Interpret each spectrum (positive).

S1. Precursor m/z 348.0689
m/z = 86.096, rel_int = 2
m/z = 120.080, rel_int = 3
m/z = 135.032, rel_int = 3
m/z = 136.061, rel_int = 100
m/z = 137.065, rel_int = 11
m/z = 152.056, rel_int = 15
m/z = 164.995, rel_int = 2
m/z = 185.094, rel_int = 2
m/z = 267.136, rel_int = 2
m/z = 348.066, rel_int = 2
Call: [M+H]+ of C10H14N5O7P; probably 3'-AMP, Nc1ncnc2c1ncn2C1OC(CO)C(OP(=O)(O)O)C1O or a near isomer. Likely class: Purine nucleotides. Confidence 0.85. tR 32 s.
Possible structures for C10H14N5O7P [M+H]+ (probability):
- 3'-AMP, Nc1ncnc2c1ncn2C1OC(CO)C(OP(=O)(O)O)C1O: 0.42
- 2'-Adenylic acid, Nc1ncnc2c1ncn2C1OC(CO)C(O)C1OP(=O)(O)O: 0.14
- adenosine 5'-monophosphate, Nc1ncnc2c1ncn2C1OC(COP(=O)(O)O)C(O)C1O: 0.05
- something else: 0.39

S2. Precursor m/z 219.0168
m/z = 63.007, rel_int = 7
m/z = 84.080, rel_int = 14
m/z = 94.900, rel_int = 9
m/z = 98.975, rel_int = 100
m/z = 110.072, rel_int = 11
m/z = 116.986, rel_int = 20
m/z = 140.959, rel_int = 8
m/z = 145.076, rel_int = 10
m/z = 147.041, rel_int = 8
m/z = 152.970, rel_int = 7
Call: Likely inorganic or metal-containing ion. A better scan would help confirm this. Confidence 0.78. tR 44 s.

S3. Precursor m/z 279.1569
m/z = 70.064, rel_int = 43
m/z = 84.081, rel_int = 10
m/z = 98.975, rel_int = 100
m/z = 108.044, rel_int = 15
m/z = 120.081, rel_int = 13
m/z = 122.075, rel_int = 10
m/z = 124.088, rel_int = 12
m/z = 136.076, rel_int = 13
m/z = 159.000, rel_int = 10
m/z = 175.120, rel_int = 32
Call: By mass alone: 120.081 C8H10N+, 84.081 C5H10N+. tR 112 s.

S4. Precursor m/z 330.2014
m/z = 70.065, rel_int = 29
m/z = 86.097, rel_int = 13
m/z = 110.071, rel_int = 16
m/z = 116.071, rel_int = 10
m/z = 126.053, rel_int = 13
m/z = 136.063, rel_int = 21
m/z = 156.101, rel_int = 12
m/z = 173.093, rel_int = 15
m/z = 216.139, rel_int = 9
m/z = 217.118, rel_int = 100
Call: Fragments: 217.118 C9H17N2O4+, 173.093 C7H13N2O3+, 110.071 C5H8N3+, 70.065 C4H8N+. Tentative composition C15H28N3O5+. Confidence 0.66. tR 116 s.
Possible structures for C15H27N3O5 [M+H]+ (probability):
- Ile-Pro-Thr, CCC(C)C(N)C(=O)N1CCCC1C(=O)NC(C(=O)O)C(C)O: 0.34
- Leu-Pro-Thr, CC(C)CC(N)C(=O)N1CCCC1C(=O)NC(C(=O)O)C(C)O: 0.07
- something else: 0.59

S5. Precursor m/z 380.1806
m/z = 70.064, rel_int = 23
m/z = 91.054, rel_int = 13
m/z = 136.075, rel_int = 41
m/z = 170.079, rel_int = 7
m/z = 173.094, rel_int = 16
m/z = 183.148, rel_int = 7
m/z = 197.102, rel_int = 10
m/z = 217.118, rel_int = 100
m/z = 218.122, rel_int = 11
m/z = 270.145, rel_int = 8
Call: Tentative composition C16H27N3NaO6+. This ion alone may not settle the call. Confidence 0.62. tR 118 s.

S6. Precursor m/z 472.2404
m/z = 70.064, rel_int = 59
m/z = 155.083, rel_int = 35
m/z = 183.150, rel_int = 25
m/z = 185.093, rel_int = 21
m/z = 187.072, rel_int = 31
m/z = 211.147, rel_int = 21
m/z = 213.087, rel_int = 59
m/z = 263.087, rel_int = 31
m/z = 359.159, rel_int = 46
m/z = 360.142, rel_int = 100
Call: Main product ions: 359.159 C19H23N2O5+, 263.087 C9H15N2O7+, 213.087 C9H13N2O4+, 187.072 C7H11N2O4+. Tentative composition C20H34N5O8+. Confidence 0.56. tR 124 s.

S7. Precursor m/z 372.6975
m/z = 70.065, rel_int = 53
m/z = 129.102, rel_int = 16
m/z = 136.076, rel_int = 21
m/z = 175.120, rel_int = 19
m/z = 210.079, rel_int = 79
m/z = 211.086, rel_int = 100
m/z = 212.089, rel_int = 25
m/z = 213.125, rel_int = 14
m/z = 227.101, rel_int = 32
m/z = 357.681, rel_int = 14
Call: By mass alone: 136.076 C8H10NO+, 70.065 C4H8N+. tR 130 s.

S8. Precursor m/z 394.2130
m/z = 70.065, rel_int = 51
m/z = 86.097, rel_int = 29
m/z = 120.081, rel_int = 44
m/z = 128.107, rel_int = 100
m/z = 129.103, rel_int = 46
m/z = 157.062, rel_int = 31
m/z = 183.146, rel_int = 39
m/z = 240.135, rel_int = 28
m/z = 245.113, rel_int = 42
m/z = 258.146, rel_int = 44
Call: By mass alone: 129.103 C6H13N2O+, 120.081 C8H10N+, 70.065 C4H8N+. tR 138 s.

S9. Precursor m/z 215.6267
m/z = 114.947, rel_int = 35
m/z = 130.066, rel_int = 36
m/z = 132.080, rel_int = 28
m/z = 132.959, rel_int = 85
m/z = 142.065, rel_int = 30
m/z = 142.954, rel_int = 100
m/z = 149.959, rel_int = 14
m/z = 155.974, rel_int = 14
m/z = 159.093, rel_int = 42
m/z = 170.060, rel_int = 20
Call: No confident match or formula. tR 144 s.

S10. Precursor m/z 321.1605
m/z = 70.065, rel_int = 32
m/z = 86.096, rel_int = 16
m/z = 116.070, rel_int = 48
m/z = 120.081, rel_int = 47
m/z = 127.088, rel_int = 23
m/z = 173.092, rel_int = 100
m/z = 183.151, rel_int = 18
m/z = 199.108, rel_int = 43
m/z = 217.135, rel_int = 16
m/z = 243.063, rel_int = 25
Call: By mass alone: 120.081 C8H10N+, 116.070 C5H10NO2+, 70.065 C4H8N+. tR 150 s.

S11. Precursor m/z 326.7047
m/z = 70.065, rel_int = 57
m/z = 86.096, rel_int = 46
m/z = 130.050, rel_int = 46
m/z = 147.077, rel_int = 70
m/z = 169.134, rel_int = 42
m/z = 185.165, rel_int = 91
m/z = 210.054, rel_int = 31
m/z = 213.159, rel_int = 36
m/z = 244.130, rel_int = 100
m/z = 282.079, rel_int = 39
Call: By mass alone: 86.096 C5H12N+, 70.065 C4H8N+. tR 168 s.

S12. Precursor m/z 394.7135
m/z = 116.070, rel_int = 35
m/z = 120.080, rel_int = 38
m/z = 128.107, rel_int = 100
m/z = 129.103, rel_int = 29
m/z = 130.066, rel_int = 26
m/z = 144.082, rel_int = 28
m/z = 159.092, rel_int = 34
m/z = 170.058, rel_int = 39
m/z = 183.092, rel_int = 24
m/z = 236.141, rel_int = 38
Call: By mass alone: 129.103 C6H13N2O+, 120.080 C8H10N+, 116.070 C5H10NO2+. tR 181 s.

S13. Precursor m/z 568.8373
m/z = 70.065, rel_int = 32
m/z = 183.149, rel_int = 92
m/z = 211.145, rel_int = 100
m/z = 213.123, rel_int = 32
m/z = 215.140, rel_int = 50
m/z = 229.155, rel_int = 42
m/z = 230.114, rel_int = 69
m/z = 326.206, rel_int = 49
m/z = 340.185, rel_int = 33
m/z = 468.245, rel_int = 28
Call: By mass alone: 70.065 C4H8N+. tR 198 s.

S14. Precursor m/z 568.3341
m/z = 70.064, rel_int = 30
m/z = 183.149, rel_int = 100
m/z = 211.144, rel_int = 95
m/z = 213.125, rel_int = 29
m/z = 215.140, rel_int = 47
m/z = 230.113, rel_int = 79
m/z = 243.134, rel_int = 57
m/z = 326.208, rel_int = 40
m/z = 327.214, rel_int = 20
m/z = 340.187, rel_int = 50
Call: Fragment formulas: 230.113 C9H16N3O4+, 211.144 C11H19N2O2+, 183.149 C10H19N2O+. Tentative composition C27H46N5O8+. Confidence 0.52. tR 199 s.
Possible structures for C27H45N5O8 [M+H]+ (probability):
- CCC(C)C(NC(=O)C1CCCN1)C(=O)NC(CCC(=O)O)C(=O)NC(CC(C)C)C(=O)N1CCCC1C(=O)O (in silico): 0.10
- something else: 0.90

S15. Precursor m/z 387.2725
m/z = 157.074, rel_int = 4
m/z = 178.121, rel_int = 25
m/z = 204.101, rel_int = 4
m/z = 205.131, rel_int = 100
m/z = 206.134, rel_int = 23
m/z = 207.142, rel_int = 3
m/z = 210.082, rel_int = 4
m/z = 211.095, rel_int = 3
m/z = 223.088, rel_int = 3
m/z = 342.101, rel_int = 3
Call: Tentative composition C20H36N4NaO2+. A better scan would help confirm this. Confidence 0.69. tR 210 s.

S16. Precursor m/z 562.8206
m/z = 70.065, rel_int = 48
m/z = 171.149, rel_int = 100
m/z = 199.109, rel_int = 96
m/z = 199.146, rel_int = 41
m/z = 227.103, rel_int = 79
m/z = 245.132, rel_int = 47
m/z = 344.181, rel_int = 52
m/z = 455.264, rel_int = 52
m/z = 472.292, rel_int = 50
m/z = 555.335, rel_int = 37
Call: By mass alone: 70.065 C4H8N+. tR 227 s.

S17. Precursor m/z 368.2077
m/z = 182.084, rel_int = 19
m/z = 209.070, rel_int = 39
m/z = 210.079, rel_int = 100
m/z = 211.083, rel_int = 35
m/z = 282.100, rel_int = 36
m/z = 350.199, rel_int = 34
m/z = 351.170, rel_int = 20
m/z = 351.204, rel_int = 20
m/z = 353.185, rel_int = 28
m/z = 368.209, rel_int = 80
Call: No confident match or formula. tR 236 s.

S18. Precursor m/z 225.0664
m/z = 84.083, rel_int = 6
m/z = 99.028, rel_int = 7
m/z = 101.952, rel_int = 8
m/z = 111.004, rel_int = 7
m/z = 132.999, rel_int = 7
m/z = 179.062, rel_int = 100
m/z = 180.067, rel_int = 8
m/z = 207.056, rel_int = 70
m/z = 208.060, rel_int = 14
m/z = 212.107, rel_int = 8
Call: Ion formula C13H9N2O2+; adduct and structure open. A better scan would help confirm this. tR 309 s.

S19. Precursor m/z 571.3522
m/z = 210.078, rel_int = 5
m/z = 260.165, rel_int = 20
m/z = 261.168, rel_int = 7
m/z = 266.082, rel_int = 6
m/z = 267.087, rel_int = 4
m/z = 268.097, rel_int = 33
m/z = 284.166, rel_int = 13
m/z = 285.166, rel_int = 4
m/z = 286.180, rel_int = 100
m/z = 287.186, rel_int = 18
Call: Tentative composition C36H47N2O4+. This ion alone may not settle the call. Confidence 0.52. tR 348 s.

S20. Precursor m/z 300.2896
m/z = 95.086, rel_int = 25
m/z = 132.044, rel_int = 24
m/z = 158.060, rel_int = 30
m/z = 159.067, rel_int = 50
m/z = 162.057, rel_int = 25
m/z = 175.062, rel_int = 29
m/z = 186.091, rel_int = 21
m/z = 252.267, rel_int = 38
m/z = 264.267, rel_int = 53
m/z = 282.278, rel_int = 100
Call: Fragments: 282.278 C18H36NO+, 264.267 C18H34N+, 252.267 C17H34N+, 95.086 C7H11+. Ion formula C18H38NO2+; adduct and structure open. tR 369 s.

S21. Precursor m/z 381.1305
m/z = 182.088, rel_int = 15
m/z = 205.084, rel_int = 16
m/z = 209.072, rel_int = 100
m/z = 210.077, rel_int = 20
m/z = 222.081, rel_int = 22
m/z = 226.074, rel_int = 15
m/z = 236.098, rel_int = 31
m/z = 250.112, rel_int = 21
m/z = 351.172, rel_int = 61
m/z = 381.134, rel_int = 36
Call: Unknown. tR 375 s.

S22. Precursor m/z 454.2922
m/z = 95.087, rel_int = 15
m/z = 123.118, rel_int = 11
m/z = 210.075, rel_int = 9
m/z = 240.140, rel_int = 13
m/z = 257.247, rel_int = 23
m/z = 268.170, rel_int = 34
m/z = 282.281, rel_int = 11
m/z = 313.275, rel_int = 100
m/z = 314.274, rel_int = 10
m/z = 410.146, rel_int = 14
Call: Tentative composition C21H45NO7P+. Likely class: Glycerophospholipids. A better scan would help confirm this. Confidence 0.78. tR 389 s.

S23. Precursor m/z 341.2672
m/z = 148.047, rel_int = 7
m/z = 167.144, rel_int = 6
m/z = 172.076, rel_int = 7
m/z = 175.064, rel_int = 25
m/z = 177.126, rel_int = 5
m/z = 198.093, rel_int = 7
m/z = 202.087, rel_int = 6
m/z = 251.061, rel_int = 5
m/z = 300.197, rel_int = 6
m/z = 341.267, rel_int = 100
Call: By mass alone: 167.144 C11H19O+. tR 457 s.

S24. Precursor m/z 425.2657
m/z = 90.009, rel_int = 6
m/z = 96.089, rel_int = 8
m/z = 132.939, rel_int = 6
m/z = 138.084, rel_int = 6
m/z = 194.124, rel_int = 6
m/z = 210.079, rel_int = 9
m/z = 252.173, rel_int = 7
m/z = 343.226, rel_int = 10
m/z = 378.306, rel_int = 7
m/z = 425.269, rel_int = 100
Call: Tentative composition C25H38NaO4+. This ion alone may not settle the call. tR 472 s.

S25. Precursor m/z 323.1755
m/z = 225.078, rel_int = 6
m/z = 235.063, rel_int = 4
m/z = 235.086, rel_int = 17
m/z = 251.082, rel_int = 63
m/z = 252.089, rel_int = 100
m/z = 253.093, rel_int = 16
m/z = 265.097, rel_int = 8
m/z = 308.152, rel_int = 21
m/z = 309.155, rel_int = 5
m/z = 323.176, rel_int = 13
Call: Tentatively 1-(methylamino)-4-(pentylamino)anthracene-9,10-dione, CCCCCNc1ccc(NC)c2c1C(=O)c1ccccc1C2=O or a related isomer (C20H22N2O2, [M+H]+). Likely class: Anthracenes. Confidence 0.52. tR 483 s.
Possible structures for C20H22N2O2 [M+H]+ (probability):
- 1-(methylamino)-4-(pentylamino)anthracene-9,10-dione, CCCCCNc1ccc(NC)c2c1C(=O)c1ccccc1C2=O: 0.13
- something else: 0.87

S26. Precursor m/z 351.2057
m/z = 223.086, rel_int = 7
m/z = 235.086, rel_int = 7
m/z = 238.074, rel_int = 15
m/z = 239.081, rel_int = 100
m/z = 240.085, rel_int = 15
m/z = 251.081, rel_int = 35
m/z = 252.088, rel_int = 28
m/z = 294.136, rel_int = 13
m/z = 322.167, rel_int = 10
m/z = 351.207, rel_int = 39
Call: [M+H]+ of C22H26N2O2; probably 1,4-Bis(butylamino)anthracene-9,10-dione, CCCCNc1ccc(NCCCC)c2c1C(=O)c1ccccc1C2=O or a near isomer. Likely class: Anthracenes. Confidence 0.83. tR 504 s.
Possible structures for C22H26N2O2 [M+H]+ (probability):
- 1,4-Bis(butylamino)anthracene-9,10-dione, CCCCNc1ccc(NCCCC)c2c1C(=O)c1ccccc1C2=O: 0.18
- 1-amino-4-(octylamino)anthracene-9,10-dione, CCCCCCCCNc1ccc(N)c2c1C(=O)c1ccccc1C2=O: 0.16
- something else: 0.66

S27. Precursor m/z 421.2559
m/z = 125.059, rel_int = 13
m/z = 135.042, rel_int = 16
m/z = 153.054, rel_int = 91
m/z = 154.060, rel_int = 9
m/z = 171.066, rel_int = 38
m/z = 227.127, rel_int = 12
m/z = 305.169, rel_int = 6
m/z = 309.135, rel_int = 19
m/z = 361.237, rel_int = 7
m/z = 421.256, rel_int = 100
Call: Assigned ions: 171.066 C8H11O4+, 153.054 C8H9O3+. Tentative composition C22H38NaO6+. Confidence 0.66. tR 518 s.

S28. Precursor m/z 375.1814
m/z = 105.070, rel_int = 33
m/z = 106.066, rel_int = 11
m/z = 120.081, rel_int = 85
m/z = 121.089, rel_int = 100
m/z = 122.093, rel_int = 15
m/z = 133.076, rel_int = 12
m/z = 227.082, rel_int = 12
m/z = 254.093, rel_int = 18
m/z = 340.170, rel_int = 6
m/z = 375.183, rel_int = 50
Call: Main product ions: 120.081 C8H10N+, 105.070 C8H9+. C22H23N4O2+; most likely C22H22N4O2 as [M+H]+. No structure assigned. Confidence 0.91. tR 524 s.
Possible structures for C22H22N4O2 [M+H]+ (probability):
- 4,6-bis[(2,4-dimethylphenyl)diazenyl]benzene-1,3-diol, Cc1ccc(N=Nc2cc(N=Nc3ccc(C)cc3C)c(O)cc2O)c(C)c1: 0.10
- Cc1ccc(NN=c2ccc(=O)c(=NNc3ccc(C)cc3C)c2=O)c(C)c1: 0.10
- something else: 0.80

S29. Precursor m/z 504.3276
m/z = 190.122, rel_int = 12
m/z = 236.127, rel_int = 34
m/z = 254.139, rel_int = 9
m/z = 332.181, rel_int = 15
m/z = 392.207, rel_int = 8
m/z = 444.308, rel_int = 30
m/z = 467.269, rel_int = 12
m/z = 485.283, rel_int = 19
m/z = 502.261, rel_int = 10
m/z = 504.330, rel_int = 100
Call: C27H47NNaO6+; most likely C27H47NO6 as [M+Na]+. No structure assigned. A better scan would help confirm this. Confidence 0.83. tR 526 s.

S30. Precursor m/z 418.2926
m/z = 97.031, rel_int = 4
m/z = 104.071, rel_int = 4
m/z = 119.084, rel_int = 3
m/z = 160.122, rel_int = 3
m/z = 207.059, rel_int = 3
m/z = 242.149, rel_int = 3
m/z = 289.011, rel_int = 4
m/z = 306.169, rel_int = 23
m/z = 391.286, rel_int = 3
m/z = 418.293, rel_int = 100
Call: Tentative formulas, best first: C25H40NO4+ 0.10. By mass alone: 104.071 C4H10NO2+. tR 526 s.

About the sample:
Organism or sample type: Pseudomonas aeruginosa
Mass spectrometer: impact
Sample metadata: strain: PAO1; setting: static 24-well plate, 37 C; porcine gastric mucin % w/v: 0.5; time: 72 h; medium: Winstanley artificial sputum medium
Study: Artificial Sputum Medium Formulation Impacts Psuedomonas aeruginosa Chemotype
Keywords: artificial sputum medium, ASM, Biofilm
